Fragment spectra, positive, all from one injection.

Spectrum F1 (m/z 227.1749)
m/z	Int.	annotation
100.112	632	C6H14N+
209.164	427	C12H21N2O+
227.175	999	C12H23N2O2+ precursor
Identity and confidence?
Tentatively 1,8-diazacyclotetradecane-2,7-dione, O=C1CCCCC(=O)NCCCCCCN1 (C12H22N2O2, [M+H]+). Confidence 0.65. It comes off at 0.7 min.
Candidates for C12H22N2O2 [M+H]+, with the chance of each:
1,8-diazacyclotetradecane-2,7-dione, O=C1CCCCC(=O)NCCCCCCN1 0.65
something else 0.35

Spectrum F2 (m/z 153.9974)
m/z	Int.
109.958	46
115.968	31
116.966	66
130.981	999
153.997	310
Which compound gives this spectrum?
Reads as inorganic or metal-containing ion. Confidence 0.80. It comes off at 0.8 min.

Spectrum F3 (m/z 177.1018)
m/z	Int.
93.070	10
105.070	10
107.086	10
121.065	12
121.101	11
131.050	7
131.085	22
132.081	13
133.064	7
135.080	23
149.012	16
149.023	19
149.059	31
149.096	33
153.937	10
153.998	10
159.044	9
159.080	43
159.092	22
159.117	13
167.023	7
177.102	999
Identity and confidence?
Ion formula probably C10H13N2O+. It comes off at 0.9 min.

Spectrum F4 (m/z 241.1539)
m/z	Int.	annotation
67.884	18
96.080	65	C6H10N+
100.112	29	C6H14N+
109.101	25	C8H13+
114.091	45	C6H12NO+
118.905	17
127.122	80	C7H15N2+
128.071	44	C6H10NO2+
175.075	18
177.090	17	C11H13O2+
181.085	28	C10H13O3+
185.095	17
195.101	21	C11H15O3+
205.119	19
213.090	53
213.127	29
213.159	18	C11H21N2O2+
223.056	25
223.094	22
223.145	150
224.127	136	C12H18NO3+
241.155	999	C12H21N2O3+ precursor
Identity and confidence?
Ion formula probably C12H21N2O3+. Confidence 0.88. It comes off at 0.9 min.

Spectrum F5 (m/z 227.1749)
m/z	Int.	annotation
100.112	626	C6H14N+
117.138	21
209.164	415	C12H21N2O+
227.175	999	C12H23N2O2+ precursor
What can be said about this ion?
Tentatively 1,8-diazacyclotetradecane-2,7-dione, O=C1CCCCC(=O)NCCCCCCN1 (C12H22N2O2, [M+H]+). Confidence 0.65. It comes off at 1.1 min.
Candidates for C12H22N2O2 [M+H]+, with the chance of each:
1,8-diazacyclotetradecane-2,7-dione, O=C1CCCCC(=O)NCCCCCCN1 0.65
something else 0.35

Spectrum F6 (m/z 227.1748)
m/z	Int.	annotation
100.111	641	C6H14N+
209.164	443	C12H21N2O+
227.175	999	C12H23N2O2+ precursor
Identity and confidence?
Tentatively 1,8-diazacyclotetradecane-2,7-dione, O=C1CCCCC(=O)NCCCCCCN1 (C12H22N2O2, [M+H]+). Confidence 0.65. It comes off at 1.1 min.
Candidates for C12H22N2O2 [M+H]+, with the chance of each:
1,8-diazacyclotetradecane-2,7-dione, O=C1CCCCC(=O)NCCCCCCN1 0.65
something else 0.35

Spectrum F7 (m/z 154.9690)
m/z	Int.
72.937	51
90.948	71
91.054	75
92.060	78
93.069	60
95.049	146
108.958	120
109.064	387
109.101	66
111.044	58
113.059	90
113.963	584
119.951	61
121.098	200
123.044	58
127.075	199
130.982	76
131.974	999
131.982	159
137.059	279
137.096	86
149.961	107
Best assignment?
Reads as inorganic or metal-containing ion. Confidence 0.80. It comes off at 1.1 min.

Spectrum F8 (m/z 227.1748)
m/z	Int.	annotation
100.111	671	C6H14N+
209.164	422	C12H21N2O+
227.175	999	C12H23N2O2+ precursor
What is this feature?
Tentatively 1,8-diazacyclotetradecane-2,7-dione, O=C1CCCCC(=O)NCCCCCCN1 (C12H22N2O2, [M+H]+). Confidence 0.65. It comes off at 1.3 min.
Candidates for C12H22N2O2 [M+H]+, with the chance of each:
1,8-diazacyclotetradecane-2,7-dione, O=C1CCCCC(=O)NCCCCCCN1 0.65
something else 0.35

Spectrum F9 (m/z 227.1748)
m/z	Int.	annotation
100.112	626	C6H14N+
209.164	420	C12H21N2O+
227.175	999	C12H23N2O2+ precursor
Annotation?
Tentatively 1,8-diazacyclotetradecane-2,7-dione, O=C1CCCCC(=O)NCCCCCCN1 (C12H22N2O2, [M+H]+). Confidence 0.65. It comes off at 1.4 min.
Candidates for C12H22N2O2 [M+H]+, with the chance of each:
1,8-diazacyclotetradecane-2,7-dione, O=C1CCCCC(=O)NCCCCCCN1 0.65
something else 0.35

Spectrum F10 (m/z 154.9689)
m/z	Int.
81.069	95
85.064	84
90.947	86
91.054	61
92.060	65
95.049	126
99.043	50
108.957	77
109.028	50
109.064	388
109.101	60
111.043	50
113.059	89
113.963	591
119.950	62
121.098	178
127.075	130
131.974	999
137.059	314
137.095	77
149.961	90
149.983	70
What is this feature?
Reads as inorganic or metal-containing ion. Confidence 0.80. It comes off at 1.4 min.

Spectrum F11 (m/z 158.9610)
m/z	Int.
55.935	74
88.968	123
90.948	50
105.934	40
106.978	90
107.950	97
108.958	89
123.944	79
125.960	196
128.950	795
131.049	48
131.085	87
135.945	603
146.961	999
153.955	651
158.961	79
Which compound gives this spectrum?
Reads as inorganic or metal-containing ion. Confidence 0.80. It comes off at 1.5 min.

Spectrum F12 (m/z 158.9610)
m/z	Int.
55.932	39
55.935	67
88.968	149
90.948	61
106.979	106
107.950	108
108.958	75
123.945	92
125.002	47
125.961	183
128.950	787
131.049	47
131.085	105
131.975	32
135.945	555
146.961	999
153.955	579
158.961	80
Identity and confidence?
Reads as inorganic or metal-containing ion. Confidence 0.80. It comes off at 1.7 min.

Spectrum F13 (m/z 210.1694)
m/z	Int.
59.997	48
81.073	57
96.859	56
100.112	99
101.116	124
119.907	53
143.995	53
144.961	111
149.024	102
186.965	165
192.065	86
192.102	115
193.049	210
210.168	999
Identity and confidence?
Ion formula probably C9H24NO4+. This ion alone may not settle the call. It comes off at 1.8 min.

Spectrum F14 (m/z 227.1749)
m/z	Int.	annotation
100.112	625	C6H14N+
117.138	20
209.164	435	C12H21N2O+
227.175	999	C12H23N2O2+ precursor
Which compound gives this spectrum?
Tentatively 1,8-diazacyclotetradecane-2,7-dione, O=C1CCCCC(=O)NCCCCCCN1 (C12H22N2O2, [M+H]+). Confidence 0.65. It comes off at 1.8 min.
Candidates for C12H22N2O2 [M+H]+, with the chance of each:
1,8-diazacyclotetradecane-2,7-dione, O=C1CCCCC(=O)NCCCCCCN1 0.65
something else 0.35

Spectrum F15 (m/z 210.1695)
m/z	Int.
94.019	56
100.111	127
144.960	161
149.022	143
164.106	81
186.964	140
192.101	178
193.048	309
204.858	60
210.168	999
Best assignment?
Ion formula probably C9H24NO4+. This ion alone may not settle the call. It comes off at 1.8 min.

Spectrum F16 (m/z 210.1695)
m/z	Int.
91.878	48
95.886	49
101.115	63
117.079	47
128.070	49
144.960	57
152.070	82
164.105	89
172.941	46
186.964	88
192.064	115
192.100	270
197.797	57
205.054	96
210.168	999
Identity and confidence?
No annotation. It comes off at 2.0 min.

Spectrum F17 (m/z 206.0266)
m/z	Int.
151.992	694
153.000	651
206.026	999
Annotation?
Ranked ion formulas (unconfirmed): C10H8NO2S+ (score 0.81, explains 94%). It comes off at 2.0 min.

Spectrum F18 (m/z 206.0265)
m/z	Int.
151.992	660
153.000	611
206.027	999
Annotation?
Ranked ion formulas (unconfirmed): C10H8NO2S+ (score 0.88, explains 87%). It comes off at 2.0 min.

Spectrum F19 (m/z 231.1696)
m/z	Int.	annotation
72.081	172	C4H10N+
86.096	265	C5H12N+
105.075	53
111.044	102	C6H7O2+
131.137	55
134.036	51
138.932	55
161.095	62
185.096	138
186.147	58
189.091	114
189.127	93
189.164	56
196.133	307	C11H18NO2+
203.069	86
203.107	170
203.143	89
213.091	121
213.126	204
214.143	999	C11H20NO3+
Annotation?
The ion is C11H23N2O3+. A better scan would help confirm this. Confidence 0.98. It comes off at 2.1 min.
Candidates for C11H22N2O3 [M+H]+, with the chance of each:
NC(=O)CCCCC(=O)NCCCCCO (in silico) 0.12
something else 0.88

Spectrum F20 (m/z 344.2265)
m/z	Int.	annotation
87.043	999	C4H7O2+
89.060	51	C4H9O2+
131.069	137	C6H11O3+
157.086	61	C8H13O3+
175.096	569	C8H15O4+
263.148	64	C12H23O6+
308.204	39
What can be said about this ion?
Tentatively heptaethylene glycol, OCCOCCOCCOCCOCCOCCOCCO (C14H30O8, [M+NH4]+). Confidence 0.67. It comes off at 2.4 min.
Candidates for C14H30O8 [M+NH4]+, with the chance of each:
heptaethylene glycol, OCCOCCOCCOCCOCCOCCOCCO 0.67
something else 0.33

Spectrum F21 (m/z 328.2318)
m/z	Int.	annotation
89.059	604	C4H9O2+
107.070	57	C4H11O3+
133.085	999	C6H13O3+
151.096	59	C6H15O4+
177.112	307	C8H17O4+
195.122	81	C8H19O5+
239.147	91	C10H23O6+
283.174	967	C12H27O7+
300.131	65
What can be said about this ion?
Tentatively CCOCCOCCOCCOCCOCCOCCO (C14H30O7, [M+NH4]+). Confidence 0.63. It comes off at 2.4 min.
Candidates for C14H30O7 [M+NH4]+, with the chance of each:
CCOCCOCCOCCOCCOCCOCCO 0.63
something else 0.37

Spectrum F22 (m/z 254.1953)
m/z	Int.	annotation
89.059	161	C4H9O2+
103.075	424	C5H11O2+
104.020	41
122.984	40
133.085	251	C6H13O3+
143.832	45
145.878	43
147.102	113
154.084	43
154.122	77	C9H16NO+
209.138	999	C9H21O5+
218.115	162
225.240	40
228.044	41
236.127	214
240.779	45
Annotation?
C11H28NO5+; most likely C11H24O5 as [M+NH4]+. No structure assigned. A better scan would help confirm this. Confidence 0.77. It comes off at 2.4 min.
Candidates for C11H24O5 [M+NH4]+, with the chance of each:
1-[2-[2-(2-ethoxyethoxy)ethoxy]ethoxy]-2-methoxyethane, CCOCCOCCOCCOCCOC 0.11
something else 0.89

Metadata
Source given for the study: environmental samples
Mass spectrometer: LTQ Orbitrap Elite
Sample: material: sea spray aerosol on filter
Project: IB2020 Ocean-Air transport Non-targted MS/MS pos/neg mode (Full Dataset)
